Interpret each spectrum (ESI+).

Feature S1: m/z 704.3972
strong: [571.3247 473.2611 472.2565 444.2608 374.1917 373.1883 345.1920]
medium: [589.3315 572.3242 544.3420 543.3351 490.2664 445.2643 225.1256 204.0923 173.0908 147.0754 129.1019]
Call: Fragments with one fitting formula: 173.0908 C7H13N2O3+, 147.0754 C5H11N2O3+, 129.1019 C6H13N2O+. Retention 2.7 min.

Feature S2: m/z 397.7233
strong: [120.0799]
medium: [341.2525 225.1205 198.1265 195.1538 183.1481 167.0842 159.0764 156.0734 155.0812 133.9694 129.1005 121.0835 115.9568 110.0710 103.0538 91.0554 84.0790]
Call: Fragments with one fitting formula: 159.0764 C6H11N2O3+, 155.0812 C7H11N2O2+, 120.0799 C8H10N+, 110.0710 C5H8N3+, 103.0538 C8H7+. Possible markers: 120.0799 (phenylalanine immonium), 110.0710 (histidine immonium). Retention 2.7 min.

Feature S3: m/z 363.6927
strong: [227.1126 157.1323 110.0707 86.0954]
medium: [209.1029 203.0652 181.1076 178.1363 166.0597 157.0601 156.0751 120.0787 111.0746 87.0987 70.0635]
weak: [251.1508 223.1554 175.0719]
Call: Fragments with one fitting formula: 157.0601 C6H9N2O3+, 110.0707 C5H8N3+. Possible markers: 110.0707 (histidine immonium). Retention 2.8 min.

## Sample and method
Sample origin: Acinonyx jubatus
Acquired on: maXis
Study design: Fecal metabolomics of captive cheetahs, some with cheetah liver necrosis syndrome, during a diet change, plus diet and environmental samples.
Sample metadata: material: feces; health: healthy
Title: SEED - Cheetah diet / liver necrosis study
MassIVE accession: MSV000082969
